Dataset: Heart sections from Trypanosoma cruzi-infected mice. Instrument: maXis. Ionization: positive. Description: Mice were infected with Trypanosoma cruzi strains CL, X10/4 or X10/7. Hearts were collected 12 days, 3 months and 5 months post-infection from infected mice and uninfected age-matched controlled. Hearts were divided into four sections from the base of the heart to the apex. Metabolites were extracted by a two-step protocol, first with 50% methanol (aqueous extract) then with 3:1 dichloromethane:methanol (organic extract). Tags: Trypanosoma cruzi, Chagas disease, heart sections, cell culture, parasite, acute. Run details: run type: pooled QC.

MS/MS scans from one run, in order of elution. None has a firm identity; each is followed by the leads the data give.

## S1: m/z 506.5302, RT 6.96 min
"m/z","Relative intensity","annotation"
"79.0566","18",""
"81.0722","52",""
"83.0875","131",""
"85.1021","56","C6H13+"
"86.0997","35",""
"88.0775","156",""
"95.0872","74","C7H11+"
"97.0707","32",""
"97.1050","22",""
"100.0777","21",""
"102.0945","50",""
"109.1029","52","C8H13+"
"170.1928","25",""
"200.1996","22",""
"239.2372","32",""
"256.2663","343","C16H34NO+"
"257.2679","54",""
"268.3015","823","C18H38N+"
"269.3051","203",""
"282.2823","30",""
"422.4333","18",""
"506.5314","999","C34H68NO+ (precursor)"
-> Likely formula C34H67NO ([M+H]+, ion C34H68NO+). A better scan would help confirm this.
Chance of each structure for C34H67NO [M+H]+: 0.41 N-[(Z)-octadec-9-enyl]hexadecanamide, CCCCCCCCC=CCCCCCCCCNC(=O)CCCCCCCCCCCCCCC | 0.59 not listed

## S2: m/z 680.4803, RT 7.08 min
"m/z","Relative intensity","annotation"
"147.1181","147","C11H15+"
"184.0749","64",""
"251.0476","306",""
"252.0546","63",""
"307.1091","200","C16H20O4P+"
"327.0783","830","C18H16O4P+"
"328.0826","99",""
"383.1418","561","C22H24O4P+"
"384.1444","100",""
"439.2053","733","C26H32O4P+"
"440.2068","131",""
"441.2092","72",""
"495.2674","999","C30H40O4P+ (C12H27N lost)"
"496.2698","350",""
"497.2724","77",""
"551.3314","544","C34H48O4P+ (C8H19N lost)"
"552.3314","241",""
"607.3911","568","C38H56O4P+ (C4H11N lost)"
"608.3959","199",""
"609.3934","52",""
"663.4552","290","C42H64O4P+ (NH3 lost)"
"664.4581","125",""
-> [M+NH4]+ of C42H63O4P, probably Tris(2,4-di-tert-butylphenyl)phosphate, CC(C)(C)c1ccc(OP(=O)(Oc2ccc(C(C)(C)C)cc2C(C)(C)C)Oc2ccc(C(C)(C)C)cc2C(C)(C)C)c(C(C)(C)C)c1. Class: Organic phosphoric acids and derivatives.
Chance of each structure for C42H63O4P [M+NH4]+: 0.71 Tris(2,4-di-tert-butylphenyl)phosphate, CC(C)(C)c1ccc(OP(=O)(Oc2ccc(C(C)(C)C)cc2C(C)(C)C)Oc2ccc(C(C)(C)C)cc2C(C)(C)C)c(C(C)(C)C)c1 | 0.29 not listed

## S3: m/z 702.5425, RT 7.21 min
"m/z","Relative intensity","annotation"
"79.0563","230",""
"81.0702","206","C6H9+"
"83.0885","235",""
"86.1004","110",""
"95.0860","334","C7H11+"
"97.1026","81","C7H13+"
"107.0866","79","C8H11+"
"109.1037","250",""
"110.1075","82",""
"121.1020","100","C9H13+"
"123.1192","162",""
"125.0008","305",""
"135.1181","162","C10H15+"
"184.0758","999","C12H10NO+"
"219.2110","79","C16H27+"
"266.2816","116",""
"337.2734","144","C21H37O3+"
"339.2902","497","C21H39O3+"
"340.2977","209",""
"364.2596","100","C18H39NO4P+"
"383.1470","153",""
"495.2738","113",""
-> Tentative composition C39H77NO7P+. Class: Glycerophospholipids.

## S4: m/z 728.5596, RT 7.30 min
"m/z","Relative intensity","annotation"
"79.0549","35",""
"81.0716","69","C6H9+"
"83.0883","29",""
"86.0982","309",""
"91.0567","30",""
"95.0872","62","C7H11+"
"109.1030","28",""
"121.1014","47","C9H13+"
"125.0014","211",""
"135.1214","25",""
"143.0111","22",""
"149.1353","21",""
"155.0096","21",""
"184.0755","999",""
"185.0769","47",""
"339.2905","70","C21H39O3+"
"340.2928","39",""
"361.2729","27",""
"363.2929","23",""
"390.2792","26",""
"685.4348","33",""
"726.5461","31",""
-> Tentative composition C41H79NO7P+. Class: Glycerophospholipids.

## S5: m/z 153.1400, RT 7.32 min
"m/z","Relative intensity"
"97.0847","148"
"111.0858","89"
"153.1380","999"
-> Tentative composition C9H17N2+. A better scan would help confirm this.

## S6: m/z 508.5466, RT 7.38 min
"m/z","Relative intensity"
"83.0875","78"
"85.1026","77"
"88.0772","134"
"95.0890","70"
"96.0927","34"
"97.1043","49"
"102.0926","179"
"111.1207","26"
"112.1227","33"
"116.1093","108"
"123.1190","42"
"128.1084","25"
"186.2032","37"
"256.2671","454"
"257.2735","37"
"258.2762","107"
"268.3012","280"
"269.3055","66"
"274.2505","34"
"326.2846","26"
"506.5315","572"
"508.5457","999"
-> Tentative composition C34H70NO+. A better scan would help confirm this.

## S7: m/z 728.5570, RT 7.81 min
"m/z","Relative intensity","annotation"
"79.0563","73",""
"81.0728","135",""
"83.0870","128","C6H11+"
"86.0986","276",""
"93.0698","42","C7H9+"
"95.0866","166","C7H11+"
"98.9857","40","H4O4P+"
"104.1094","37",""
"107.0873","45","C8H11+"
"109.1029","66","C8H13+"
"121.1013","58","C9H13+"
"123.1199","31",""
"125.0016","257",""
"184.0749","999",""
"266.2781","34",""
"308.2981","40","C20H38NO+"
"337.2776","68",""
"339.2918","298","C21H39O3+"
"340.2985","41",""
"365.3050","30",""
"390.2755","37",""
"728.5638","31","C41H79NO7P+ (precursor)"
-> Tentative composition C41H79NO7P+. Class: Glycerophospholipids.

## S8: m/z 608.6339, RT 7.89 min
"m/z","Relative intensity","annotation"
"83.0884","64",""
"85.1037","41",""
"86.0623","25",""
"86.0992","63",""
"88.0763","32",""
"97.1088","26",""
"125.0041","24",""
"137.1431","22",""
"184.0766","284",""
"264.2660","29",""
"266.2896","42",""
"268.3002","999","C18H38N+"
"269.3052","186",""
"286.3131","61","C18H40NO+"
"287.3234","25",""
"296.3296","47","C20H42N+"
"340.3591","193","C22H46NO+"
"341.3584","52",""
"590.6318","90",""
"591.6360","47",""
"592.6133","21",""
"608.6310","58","C40H82NO2+ (precursor)"
-> Likely formula C40H81NO2 ([M+H]+, ion C40H82NO2+).
Chance of each structure for C40H81NO2 [M+H]+: 0.15 N-[(2S,3R)-3-hydroxyoctadecan-2-yl]docosanamide, CCCCCCCCCCCCCCCCCCCCCC(=O)NC(C)C(O)CCCCCCCCCCCCCCC | 0.85 not listed
